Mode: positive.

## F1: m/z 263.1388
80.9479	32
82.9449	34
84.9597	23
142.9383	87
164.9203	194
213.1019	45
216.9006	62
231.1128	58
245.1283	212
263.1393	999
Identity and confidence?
No confident formula. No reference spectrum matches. Retention 0.7 min.
